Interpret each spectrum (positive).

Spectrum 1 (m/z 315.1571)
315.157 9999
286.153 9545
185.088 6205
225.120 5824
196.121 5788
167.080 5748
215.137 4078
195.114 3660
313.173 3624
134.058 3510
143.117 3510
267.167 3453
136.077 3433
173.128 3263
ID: No confident match or formula. tR 0.9 min.

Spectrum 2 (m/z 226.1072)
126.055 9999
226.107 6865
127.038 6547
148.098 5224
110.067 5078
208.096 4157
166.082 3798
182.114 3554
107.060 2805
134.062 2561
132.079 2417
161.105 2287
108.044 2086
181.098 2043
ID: Tentative composition C11H16NO4+. tR 0.6 min.

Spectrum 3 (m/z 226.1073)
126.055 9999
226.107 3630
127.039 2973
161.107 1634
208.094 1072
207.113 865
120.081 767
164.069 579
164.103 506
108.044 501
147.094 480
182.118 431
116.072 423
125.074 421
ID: C11H16NO4+; most likely C11H15NO4 as [M+H]+. No structure assigned. tR 0.9 min.
Peaks:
- 226.107 precursor
- 182.118 C10H16NO2+
- 164.069 C9H10NO2+
- 127.039 C6H7O3+
- 126.055 C6H8NO2+
- 120.081 C8H10N+
- 116.072 C5H10NO2+
- 108.044 C6H6NO+

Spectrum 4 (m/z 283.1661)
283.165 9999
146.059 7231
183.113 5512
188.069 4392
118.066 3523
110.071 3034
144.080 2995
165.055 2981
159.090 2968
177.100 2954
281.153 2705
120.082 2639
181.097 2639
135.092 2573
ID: Candidate ion formulas, none certain: C14H23N2O4+ (score 0.17, explains 91%). tR 0.9 min.

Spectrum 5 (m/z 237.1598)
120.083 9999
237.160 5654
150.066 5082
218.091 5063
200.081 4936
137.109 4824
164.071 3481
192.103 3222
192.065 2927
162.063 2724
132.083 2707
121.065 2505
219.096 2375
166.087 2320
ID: Losses from the precursor: C2H7N to 192.103. By mass alone: 137.109 C8H13N2+. tR 1.0 min.

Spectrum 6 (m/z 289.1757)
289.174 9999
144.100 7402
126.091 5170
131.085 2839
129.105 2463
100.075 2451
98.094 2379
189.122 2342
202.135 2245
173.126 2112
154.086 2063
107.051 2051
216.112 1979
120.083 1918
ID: Candidate ion formulas, none certain: C13H25N2O5+ (score 0.11, explains 58%). tR 0.7 min.

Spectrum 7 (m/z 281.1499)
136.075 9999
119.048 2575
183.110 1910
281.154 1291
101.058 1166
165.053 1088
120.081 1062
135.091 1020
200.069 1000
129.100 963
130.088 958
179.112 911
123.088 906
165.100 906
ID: C14H21N2O4+; most likely C14H20N2O4 as [M+H]+. No structure assigned. Class: Carboxylic acids and derivatives. tR 0.7 min.
Peaks:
- 200.069 C12H10NO2+
- 136.075 C8H10NO+
- 135.091 C8H11N2+
- 130.088 C6H12NO2+
- 120.081 C8H10N+
- 119.048 C8H7O+
- 101.058 C5H9O2+

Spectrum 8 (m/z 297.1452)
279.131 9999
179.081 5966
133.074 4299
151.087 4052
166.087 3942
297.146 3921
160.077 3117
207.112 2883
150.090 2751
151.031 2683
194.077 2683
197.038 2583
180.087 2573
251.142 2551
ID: Losses from the precursor: CH2O2 to 251.142, C6H10O4 to 151.087. Candidate ion formulas, none certain: C14H21N2O5+ (score 0.64, explains 87%). If right, neutral C14H20N2O5, [M+H]+. Under C14H21N2O5+: fragment formulas: 279.131 C14H19N2O4+, 251.142 C13H19N2O3+, 207.112 C11H15N2O2+, 179.081 C9H11N2O2+, 166.087 C9H12NO2+, 160.077 C10H10NO+, 151.087 C8H11N2O+, 150.090 C9H12NO+. tR 0.8 min.

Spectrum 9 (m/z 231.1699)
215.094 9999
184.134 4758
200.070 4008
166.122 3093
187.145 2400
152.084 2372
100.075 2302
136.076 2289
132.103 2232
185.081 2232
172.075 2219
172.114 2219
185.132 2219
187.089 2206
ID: Tentative composition C11H23N2O3+. A better scan would help confirm this. tR 0.7 min.

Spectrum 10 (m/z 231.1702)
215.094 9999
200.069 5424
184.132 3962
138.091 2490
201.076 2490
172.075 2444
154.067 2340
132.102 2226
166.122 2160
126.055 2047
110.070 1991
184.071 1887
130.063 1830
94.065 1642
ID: Tentative composition C11H23N2O3+. A better scan would help confirm this. Much of the strong signal is not assigned to this ion. tR 0.8 min.

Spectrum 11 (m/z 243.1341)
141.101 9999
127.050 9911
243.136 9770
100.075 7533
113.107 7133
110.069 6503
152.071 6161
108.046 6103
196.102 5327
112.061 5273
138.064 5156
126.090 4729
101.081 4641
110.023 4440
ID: Tentative composition C11H19N2O4+. A better scan would help confirm this. tR 0.6 min.
Peaks:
- 243.136 precursor
- 152.071 C8H10NO2+
- 141.101 C7H13N2O+
- 127.050 C5H7N2O2+
- 126.090 C7H12NO+
- 113.107 C6H13N2+
- 110.023 C5H4NO2+
- 108.046 C6H6NO+
- 100.075 C5H10NO+

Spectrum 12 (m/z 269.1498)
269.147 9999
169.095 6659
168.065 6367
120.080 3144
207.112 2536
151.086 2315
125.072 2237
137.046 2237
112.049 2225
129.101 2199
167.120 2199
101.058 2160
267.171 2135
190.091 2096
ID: Unassigned. tR 0.7 min.

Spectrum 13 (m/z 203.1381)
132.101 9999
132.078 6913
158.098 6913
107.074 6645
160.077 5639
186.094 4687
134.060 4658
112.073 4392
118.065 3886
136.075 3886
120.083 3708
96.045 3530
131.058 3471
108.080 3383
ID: Not annotated. tR 0.6 min.

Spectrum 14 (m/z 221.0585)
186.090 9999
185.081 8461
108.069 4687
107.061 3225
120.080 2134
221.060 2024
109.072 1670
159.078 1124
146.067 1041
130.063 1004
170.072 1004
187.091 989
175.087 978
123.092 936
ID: Tentative composition C10H10ClN4+. tR 0.7 min.
Possible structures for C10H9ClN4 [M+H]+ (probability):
- Cc1cc2cc3n(c2nn1)N=C(Cl)CC3: 0.19
- not listed: 0.81
Peaks:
- 221.060 precursor
- 185.081 C10H9N4+
- 170.072 C10H8N3+
- 130.063 C9H8N+
- 120.080 C8H10N+
- 107.061 C6H7N2+

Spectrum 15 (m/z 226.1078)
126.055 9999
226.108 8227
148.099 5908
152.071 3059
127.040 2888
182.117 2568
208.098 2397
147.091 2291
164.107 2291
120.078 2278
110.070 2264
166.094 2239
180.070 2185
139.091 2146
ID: Tentative composition C11H16NO4+. tR 0.6 min.

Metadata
Species: Homo sapiens
MS platform: maXis
Study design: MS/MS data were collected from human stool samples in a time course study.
Method: maXis instrument, MS/MS
Material: stool
Study: Human Stool Study from Human Stool
Tags: Human, Time Course, Stool
